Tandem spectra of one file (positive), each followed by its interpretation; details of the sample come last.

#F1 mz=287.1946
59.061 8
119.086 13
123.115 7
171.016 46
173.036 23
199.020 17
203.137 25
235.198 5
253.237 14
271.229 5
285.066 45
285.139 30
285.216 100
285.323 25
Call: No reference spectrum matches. Formula: undetermined. Small ions: 59.061 C2H7N2+. Retention 105 s.

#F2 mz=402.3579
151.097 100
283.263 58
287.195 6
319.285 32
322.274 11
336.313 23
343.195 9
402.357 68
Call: Best ion formula, uncertain: C23H48NO4+. Estimated probability 0.59. Retention 106 s.
Assigned peaks: 402.357 = C23H48NO4+ precursor | 322.274 = C20H36NO2+ loss of C3H12O2 | 319.285 = C18H39O4+ loss of C5H9N | 283.263 = C18H35O2+ loss of C5H13NO2 | 151.097 = C6H15O4+

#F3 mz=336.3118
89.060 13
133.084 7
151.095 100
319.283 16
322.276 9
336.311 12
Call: Composition C18H42NO4+; not identified further. This scan alone may not settle the call. Retention 106 s.

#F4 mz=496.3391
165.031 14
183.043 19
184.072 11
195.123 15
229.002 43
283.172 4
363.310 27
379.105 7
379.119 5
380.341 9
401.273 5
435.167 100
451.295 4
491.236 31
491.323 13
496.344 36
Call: Best ion formula, uncertain: C24H51NO7P+. Retention 104 s.

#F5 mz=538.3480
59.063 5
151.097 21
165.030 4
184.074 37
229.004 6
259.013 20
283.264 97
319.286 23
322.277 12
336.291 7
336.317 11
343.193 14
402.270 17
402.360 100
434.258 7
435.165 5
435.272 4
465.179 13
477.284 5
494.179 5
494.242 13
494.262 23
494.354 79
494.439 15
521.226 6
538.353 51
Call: Best ion formula, uncertain: C26H53NO8P+. This scan alone may not settle the call. Estimated probability 0.71. Retention 106 s.
Assigned peaks: 538.353 = C26H53NO8P+ precursor | 402.360 = C23H48NO4+ loss of C3H5O4P | 336.291 = C21H38NO2+ | 322.277 = C20H36NO2+ | 319.286 = C18H39O4+ | 283.264 = C18H35O2+ | 184.074 = C5H15NO4P+ | 151.097 = C6H15O4+

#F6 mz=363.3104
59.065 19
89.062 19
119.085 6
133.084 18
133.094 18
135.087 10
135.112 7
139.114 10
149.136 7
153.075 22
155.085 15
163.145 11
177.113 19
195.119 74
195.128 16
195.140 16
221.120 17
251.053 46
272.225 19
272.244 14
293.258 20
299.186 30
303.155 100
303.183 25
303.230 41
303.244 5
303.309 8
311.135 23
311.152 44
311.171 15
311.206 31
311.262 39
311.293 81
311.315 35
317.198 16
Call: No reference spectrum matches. Formula: undetermined. Small ions: 155.085 C12H11+, 119.085 C9H11+. Retention 103 s.

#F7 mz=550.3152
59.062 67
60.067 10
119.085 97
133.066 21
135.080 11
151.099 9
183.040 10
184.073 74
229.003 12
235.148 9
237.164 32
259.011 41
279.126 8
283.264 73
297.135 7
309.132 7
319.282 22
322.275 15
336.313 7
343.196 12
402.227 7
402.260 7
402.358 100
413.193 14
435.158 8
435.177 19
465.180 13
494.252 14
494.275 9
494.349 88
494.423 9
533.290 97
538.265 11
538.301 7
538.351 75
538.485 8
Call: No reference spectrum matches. Formula candidates: C25H48N3O8S+ (76% of fragment height). Precursor loses NH3 to 533.290, C4H8 to 494.252. Small ions: 119.085 C9H11+. Retention 106 s.

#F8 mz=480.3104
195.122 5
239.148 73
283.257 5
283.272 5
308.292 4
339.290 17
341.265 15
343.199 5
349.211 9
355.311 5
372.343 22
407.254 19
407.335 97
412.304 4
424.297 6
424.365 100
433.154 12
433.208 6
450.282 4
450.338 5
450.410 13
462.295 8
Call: Best ion formula, uncertain: C23H47NO7P+. This scan alone may not settle the call. Retention 109 s.

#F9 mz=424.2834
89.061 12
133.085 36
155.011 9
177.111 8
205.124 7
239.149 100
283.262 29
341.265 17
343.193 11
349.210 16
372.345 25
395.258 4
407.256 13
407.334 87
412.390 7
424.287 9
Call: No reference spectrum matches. Formula: undetermined. Precursor loses NH3 to 407.256. Small ions: 89.061 C4H9O2+. Retention 109 s.

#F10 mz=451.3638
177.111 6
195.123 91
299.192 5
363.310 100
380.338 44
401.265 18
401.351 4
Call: Best ion formula, uncertain: C24H51O7+. Estimated probability 0.57. Retention 104 s.
Assigned peaks: 363.310 = C20H43O5+ loss of C4H8O2 | 195.123 = C8H19O5+
Chance of each structure for C24H50O7 [M+H]+: Hexaethylene glycol monododecyl ether, CCCCCCCCCCCCOCCOCCOCCOCCOCCOCCO, p=0.21 | other, p=0.79

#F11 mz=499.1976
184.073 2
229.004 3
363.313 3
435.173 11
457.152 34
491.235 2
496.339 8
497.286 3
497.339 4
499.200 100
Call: Best ion formula, uncertain: C22H38NaO7P2+. Another ion of the same compound would help confirm this. Estimated probability 0.64. Retention 104 s.
Assigned peaks: 457.152 = C19H32NaO7P2+ loss of C3H6 | 435.173 = C19H33O7P2+ loss of C3H5Na

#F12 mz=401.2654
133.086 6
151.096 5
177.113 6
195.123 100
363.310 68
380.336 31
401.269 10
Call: [M+K]+ of C20H42O5; a weak lead is 3,6,9,12-Tetraoxatetracosan-1-ol, CCCCCCCCCCCCOCCOCCOCCOCCO or something close to it. Another ion of the same compound would help confirm this. Estimated probability 0.67. Retention 103 s.
Assigned peaks: 401.269 = C20H42KO5+ precursor | 195.123 = C8H19O5+ | 151.096 = C6H15O4+

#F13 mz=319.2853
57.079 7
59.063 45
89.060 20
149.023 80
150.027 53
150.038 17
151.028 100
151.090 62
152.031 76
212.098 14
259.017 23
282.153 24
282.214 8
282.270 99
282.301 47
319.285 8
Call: Best ion formula, uncertain: C18H39O4+. Another ion of the same compound would help confirm this. Some main peaks are unassigned, so the spectrum may be mixed. Retention 108 s.

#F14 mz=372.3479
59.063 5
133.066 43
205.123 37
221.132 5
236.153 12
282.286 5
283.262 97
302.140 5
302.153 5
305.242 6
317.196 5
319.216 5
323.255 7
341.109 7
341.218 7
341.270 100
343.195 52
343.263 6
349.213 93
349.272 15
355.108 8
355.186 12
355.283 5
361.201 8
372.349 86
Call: Composition C22H46NO3+; not identified further. This scan alone may not settle the call. Some main peaks are unassigned, so the spectrum may be mixed. Retention 109 s.

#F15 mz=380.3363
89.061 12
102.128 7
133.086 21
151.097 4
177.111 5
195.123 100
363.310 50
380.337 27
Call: Likely 3,6,9,12-Tetraoxatetracosan-1-ol, CCCCCCCCCCCCOCCOCCOCCOCCO or a close isomer (C20H42O5, [M+NH4]+). Estimated probability 0.79. Retention 103 s.
Assigned peaks: 380.337 = C20H46NO5+ precursor | 363.310 = C20H43O5+ loss of NH3 | 195.123 = C8H19O5+ loss of C12H27N | 151.097 = C6H15O4+
Chance of each structure for C20H42O5 [M+NH4]+: 3,6,9,12-Tetraoxatetracosan-1-ol, CCCCCCCCCCCCOCCOCCOCCOCCO, p=0.79 | 2-[2-[2-[2-(3-methylundecoxy)ethoxy]ethoxy]ethoxy]ethanol, CCCCCCCCC(C)CCOCCOCCOCCOCCO, p=0.04 | other, p=0.17

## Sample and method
Sample: run type: pooled QC
Data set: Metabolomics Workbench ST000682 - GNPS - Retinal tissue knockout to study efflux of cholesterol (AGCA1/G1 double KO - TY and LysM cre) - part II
